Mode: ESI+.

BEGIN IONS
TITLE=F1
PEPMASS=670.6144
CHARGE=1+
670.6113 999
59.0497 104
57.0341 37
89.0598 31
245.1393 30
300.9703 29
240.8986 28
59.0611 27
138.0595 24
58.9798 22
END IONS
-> Likely the lipid Cer 42:2;O2 (C42H81NO3, [M+Na]+). This ion alone may not settle the call. RT 7.2 min.
Peaks: 57.0341 C3H5O+ | 59.0497 C3H7O+ | 670.6113 C42H81NNaO3+ precursor

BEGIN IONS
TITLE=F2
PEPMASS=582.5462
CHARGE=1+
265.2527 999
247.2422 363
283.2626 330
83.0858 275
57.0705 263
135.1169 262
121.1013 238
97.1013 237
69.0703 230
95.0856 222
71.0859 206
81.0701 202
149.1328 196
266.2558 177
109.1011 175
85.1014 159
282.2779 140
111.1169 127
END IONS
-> Tentatively 7-[(Z)-icos-11-enoyl]oxyhexadecanoic acid, CCCCCCCCC=CCCCCCCCCCC(=O)OC(CCCCCCCCC)CCCCCC(=O)O or a related isomer (C36H68O4, [M+NH4]+). Class: Fatty Acyls. RT 7.0 min.
Peaks: 57.0705 C4H9+ | 69.0703 C5H9+ | 71.0859 C5H11+ | 81.0701 C6H9+ | 83.0858 C6H11+ | 85.1014 C6H13+ | 95.0856 C7H11+ | 97.1013 C7H13+ | 109.1011 C8H13+ | 111.1169 C8H15+ | 121.1013 C9H13+ | 135.1169 C10H15+ | 149.1328 C11H17+ | 247.2422 C18H31+ | 265.2527 C18H33O+ | 282.2779 C18H36NO+ | 283.2626 C18H35O2+

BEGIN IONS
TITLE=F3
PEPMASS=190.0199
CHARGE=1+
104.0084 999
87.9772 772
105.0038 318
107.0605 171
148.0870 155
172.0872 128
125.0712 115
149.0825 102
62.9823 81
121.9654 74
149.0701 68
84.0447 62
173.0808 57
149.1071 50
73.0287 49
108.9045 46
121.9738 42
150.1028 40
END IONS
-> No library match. Formula: undetermined. RT 7.3 min.

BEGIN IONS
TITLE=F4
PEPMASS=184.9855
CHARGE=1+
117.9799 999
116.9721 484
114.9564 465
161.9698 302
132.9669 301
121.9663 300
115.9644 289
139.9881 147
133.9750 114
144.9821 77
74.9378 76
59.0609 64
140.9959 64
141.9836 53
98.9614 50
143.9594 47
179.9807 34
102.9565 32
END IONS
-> Reads as inorganic or metal-containing ion. RT 7.0 min.

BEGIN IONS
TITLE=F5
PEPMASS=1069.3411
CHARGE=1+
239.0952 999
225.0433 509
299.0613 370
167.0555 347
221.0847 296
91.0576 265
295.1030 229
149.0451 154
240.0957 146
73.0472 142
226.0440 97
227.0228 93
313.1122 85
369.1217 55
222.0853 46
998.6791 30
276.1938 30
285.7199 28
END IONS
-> Reads as siloxane background ion. RT 7.3 min.

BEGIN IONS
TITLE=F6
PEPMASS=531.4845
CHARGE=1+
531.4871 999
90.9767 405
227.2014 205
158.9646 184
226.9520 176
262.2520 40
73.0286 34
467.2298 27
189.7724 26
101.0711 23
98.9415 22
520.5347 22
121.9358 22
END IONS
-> Tentative composition C32H64N2NaO2+. This ion alone may not settle the call. RT 7.0 min.

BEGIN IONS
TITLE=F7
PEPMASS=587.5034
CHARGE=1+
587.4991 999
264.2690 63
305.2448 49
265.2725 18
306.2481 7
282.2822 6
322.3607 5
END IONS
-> The ion is C36H68NaO4+. This ion alone may not settle the call. RT 7.1 min.

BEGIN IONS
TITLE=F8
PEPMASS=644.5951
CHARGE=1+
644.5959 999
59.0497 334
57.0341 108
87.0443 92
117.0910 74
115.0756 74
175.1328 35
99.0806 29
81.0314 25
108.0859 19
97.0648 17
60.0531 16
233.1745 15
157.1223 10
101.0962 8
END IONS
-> Likely the lipid Cer 40:1;O2 (C40H79NO3, [M+Na]+). This ion alone may not settle the call. RT 7.1 min.
Peaks: 57.0341 C3H5O+ | 59.0497 C3H7O+ | 81.0314 C3H6NaO+ | 87.0443 C4H7O2+ | 97.0648 C6H9O+ | 99.0806 C6H11O+ | 115.0756 C6H11O2+ | 117.0910 C6H13O2+ | 175.1328 C9H19O3+ | 644.5959 C40H79NNaO3+ precursor

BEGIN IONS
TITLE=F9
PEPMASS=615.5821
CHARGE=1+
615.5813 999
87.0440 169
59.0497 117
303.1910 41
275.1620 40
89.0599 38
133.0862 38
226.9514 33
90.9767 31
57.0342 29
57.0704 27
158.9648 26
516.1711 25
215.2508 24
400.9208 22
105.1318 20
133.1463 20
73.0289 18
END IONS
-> Reads as inorganic or metal-containing ion. This scan alone may not settle the call. RT 7.2 min.

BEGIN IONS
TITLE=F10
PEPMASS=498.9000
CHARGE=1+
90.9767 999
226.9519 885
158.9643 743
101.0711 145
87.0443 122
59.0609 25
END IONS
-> Likely salt cluster ion: C7H3O10F6Na6+. RT 7.3 min.

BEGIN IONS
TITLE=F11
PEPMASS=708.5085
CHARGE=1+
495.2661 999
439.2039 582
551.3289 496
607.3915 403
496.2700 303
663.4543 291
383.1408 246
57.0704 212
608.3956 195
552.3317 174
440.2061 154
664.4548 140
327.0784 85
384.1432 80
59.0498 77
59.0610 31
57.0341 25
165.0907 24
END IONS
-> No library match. Formula: undetermined. Mass differences fit C2H7N to 663.4543. Small ions: 59.0498 C3H7O+, 57.0704 C4H9+. RT 7.2 min.

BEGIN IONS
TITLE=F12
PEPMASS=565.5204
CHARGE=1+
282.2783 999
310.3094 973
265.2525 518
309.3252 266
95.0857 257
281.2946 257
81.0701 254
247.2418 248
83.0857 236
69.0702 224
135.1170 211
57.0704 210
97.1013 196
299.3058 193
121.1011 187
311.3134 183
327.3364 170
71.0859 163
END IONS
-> Tentative composition C36H69O4+. RT 7.0 min.

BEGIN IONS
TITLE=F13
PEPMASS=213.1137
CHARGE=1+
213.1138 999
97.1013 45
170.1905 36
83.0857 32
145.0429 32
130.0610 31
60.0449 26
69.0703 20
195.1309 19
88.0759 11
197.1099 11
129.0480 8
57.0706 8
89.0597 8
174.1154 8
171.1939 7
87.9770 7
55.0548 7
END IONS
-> Tentative composition C12H13N4+. This ion alone may not settle the call. RT 7.3 min.

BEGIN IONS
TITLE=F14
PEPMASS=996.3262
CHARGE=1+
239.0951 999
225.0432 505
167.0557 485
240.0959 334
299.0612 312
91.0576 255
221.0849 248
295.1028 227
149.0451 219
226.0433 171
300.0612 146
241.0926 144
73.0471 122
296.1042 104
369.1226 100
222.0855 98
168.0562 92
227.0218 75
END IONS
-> Reads as siloxane background ion. RT 7.2 min.

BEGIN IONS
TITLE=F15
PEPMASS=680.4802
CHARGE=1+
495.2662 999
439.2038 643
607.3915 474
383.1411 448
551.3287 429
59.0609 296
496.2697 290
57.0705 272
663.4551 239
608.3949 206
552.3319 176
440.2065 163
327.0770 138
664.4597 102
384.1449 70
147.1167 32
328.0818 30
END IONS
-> Likely Tris(2,4-di-tert-butylphenyl)phosphate, CC(C)(C)c1ccc(OP(=O)(Oc2ccc(C(C)(C)C)cc2C(C)(C)C)Oc2ccc(C(C)(C)C)cc2C(C)(C)C)c(C(C)(C)C)c1 (C42H63O4P, [M+NH4]+). Class: Organic phosphoric acids and derivatives. RT 7.2 min.
Peaks: 57.0705 C4H9+ (*C(C)(C)C) | 327.0770 C18H16O4P+ | 383.1411 C22H24O4P+ | 439.2038 C26H32O4P+ | 495.2662 C30H40O4P+ loss of C12H27N | 551.3287 C34H48O4P+ loss of C8H19N | 607.3915 C38H56O4P+ loss of C4H11N | 663.4551 C42H64O4P+ loss of NH3
Chance of each structure for C42H63O4P [M+NH4]+: Tris(2,4-di-tert-butylphenyl)phosphate, CC(C)(C)c1ccc(OP(=O)(Oc2ccc(C(C)(C)C)cc2C(C)(C)C)Oc2ccc(C(C)(C)C)cc2C(C)(C)C)c(C(C)(C)C)c1: 0.85 | none of these: 0.15

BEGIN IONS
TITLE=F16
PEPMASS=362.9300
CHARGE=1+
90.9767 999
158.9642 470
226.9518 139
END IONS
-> Likely salt cluster ion: C2H9O10SNa6+. RT 7.2 min.

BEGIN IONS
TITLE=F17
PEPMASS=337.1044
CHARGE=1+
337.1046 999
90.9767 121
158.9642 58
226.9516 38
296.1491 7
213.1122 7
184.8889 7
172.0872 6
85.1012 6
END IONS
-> The ion is C18H18NaO5+. This ion alone may not settle the call. RT 7.4 min.

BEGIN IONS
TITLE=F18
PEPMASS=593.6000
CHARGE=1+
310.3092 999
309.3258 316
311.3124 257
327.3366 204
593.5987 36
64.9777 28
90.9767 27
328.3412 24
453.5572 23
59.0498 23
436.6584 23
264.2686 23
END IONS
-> Likely CCCCCCCCCCCCCCCCCC(=O)NCCNC(=O)CCCCCCCCCCCCCCCCC or a close isomer (C38H76N2O2, [M+H]+). Class: Fatty Acyls. RT 7.3 min.
Peaks: 309.3258 C20H41N2+ | 310.3092 C20H40NO+ | 327.3366 C20H43N2O+ | 593.5987 C38H77N2O2+ precursor
Chance of each structure for C38H76N2O2 [M+H]+: CCCCCCCCCCCCCCCCCC(=O)NCCNC(=O)CCCCCCCCCCCCCCCCC: 0.75 | none of these: 0.25

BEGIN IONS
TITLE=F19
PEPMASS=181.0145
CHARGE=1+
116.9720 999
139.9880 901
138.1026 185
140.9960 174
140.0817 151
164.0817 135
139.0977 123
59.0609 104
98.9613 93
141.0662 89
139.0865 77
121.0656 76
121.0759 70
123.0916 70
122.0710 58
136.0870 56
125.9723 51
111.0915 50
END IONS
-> Likely nickel adduct ion: NiC6H9N3+. RT 7.1 min.

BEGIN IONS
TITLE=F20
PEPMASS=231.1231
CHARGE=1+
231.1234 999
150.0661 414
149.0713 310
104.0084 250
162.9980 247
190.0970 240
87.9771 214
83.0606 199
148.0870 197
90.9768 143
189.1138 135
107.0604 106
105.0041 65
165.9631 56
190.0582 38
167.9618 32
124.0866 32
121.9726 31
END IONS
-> Tentative composition C12H15N4O+. The call may need more than this one scan. RT 7.3 min.
Peaks: 83.0606 C4H7N2+ loss of C8H8N2O | 107.0604 C6H7N2+ loss of C6H8N2O | 124.0866 C6H10N3+ loss of C6H5NO | 148.0870 C8H10N3+ loss of C4H5NO | 149.0713 C8H9N2O+ loss of C4H6N2 | 150.0661 C7H8N3O+ loss of C5H7N | 189.1138 C10H13N4+ loss of C2H2O | 190.0970 C10H12N3O+ loss of C2H3N | 231.1234 C12H15N4O+ precursor

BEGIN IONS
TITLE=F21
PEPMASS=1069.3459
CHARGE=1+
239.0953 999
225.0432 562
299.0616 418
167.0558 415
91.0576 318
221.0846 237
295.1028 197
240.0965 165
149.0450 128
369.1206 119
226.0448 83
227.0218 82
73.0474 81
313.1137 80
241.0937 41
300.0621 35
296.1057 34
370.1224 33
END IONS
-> Reads as siloxane background ion. RT 6.9 min.

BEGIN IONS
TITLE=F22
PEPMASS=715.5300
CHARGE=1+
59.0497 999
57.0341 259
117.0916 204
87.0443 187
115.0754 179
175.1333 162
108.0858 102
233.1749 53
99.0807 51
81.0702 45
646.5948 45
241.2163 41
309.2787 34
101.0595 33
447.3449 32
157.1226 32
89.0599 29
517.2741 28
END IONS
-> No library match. Formula candidates: C47H71O5+ (86% of fragment height). Small ions: 117.0916 C6H13O2+, 87.0443 C4H7O2+, 59.0497 C3H7O+, 57.0341 C3H5O+. RT 7.1 min.

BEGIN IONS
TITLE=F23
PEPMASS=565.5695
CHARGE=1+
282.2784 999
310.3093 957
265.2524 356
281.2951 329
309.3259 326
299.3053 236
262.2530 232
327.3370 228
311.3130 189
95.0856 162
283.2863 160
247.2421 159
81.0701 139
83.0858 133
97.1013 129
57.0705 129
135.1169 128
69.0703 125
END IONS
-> Tentatively N-[2-(hexadecanoylamino)ethyl]octadecanamide, CCCCCCCCCCCCCCCCCC(=O)NCCNC(=O)CCCCCCCCCCCCCCC or a related isomer (C36H72N2O2, [M+H]+). RT 7.1 min.
Peaks: 57.0705 C4H9+ | 69.0703 C5H9+ | 81.0701 C6H9+ | 83.0858 C6H11+ | 95.0856 C7H11+ | 97.1013 C7H13+ | 135.1169 C10H15+ | 247.2421 C18H31+ | 262.2530 C18H32N+ | 265.2524 C18H33O+ | 281.2951 C18H37N2+ | 282.2784 C18H36NO+ | 299.3053 C18H39N2O+ | 309.3259 C20H41N2+ | 310.3093 C20H40NO+ | 327.3370 C20H43N2O+
Chance of each structure for C36H72N2O2 [M+H]+: N-[2-(hexadecanoylamino)ethyl]octadecanamide, CCCCCCCCCCCCCCCCCC(=O)NCCNC(=O)CCCCCCCCCCCCCCC: 0.67 | none of these: 0.33

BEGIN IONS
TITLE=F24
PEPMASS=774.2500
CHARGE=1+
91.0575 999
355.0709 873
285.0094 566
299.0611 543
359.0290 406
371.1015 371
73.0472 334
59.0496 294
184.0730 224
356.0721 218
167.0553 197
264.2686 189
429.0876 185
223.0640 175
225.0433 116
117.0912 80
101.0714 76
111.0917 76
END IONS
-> Reads as siloxane background ion. RT 7.3 min.

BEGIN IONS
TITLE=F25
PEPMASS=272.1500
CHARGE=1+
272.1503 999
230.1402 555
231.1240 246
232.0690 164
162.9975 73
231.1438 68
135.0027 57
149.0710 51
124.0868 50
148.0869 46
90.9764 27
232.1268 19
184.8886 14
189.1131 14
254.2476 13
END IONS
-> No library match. Formula candidates: C14H18N5O+ (52% of fragment height); C13H22NO5+ (34% of fragment height). Mass differences fit C2H2O to 230.1402. Small ions: 124.0868 C6H10N3+. RT 7.3 min.

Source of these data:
Organism: Homo sapiens
Mass spectrometer: Q Exactive
Time: day 5
Method: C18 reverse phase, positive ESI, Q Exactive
Material: feces
Extract: ethanol-water (9:1)
Keywords: SEED, untargeted metabolomics, fecal
Accession: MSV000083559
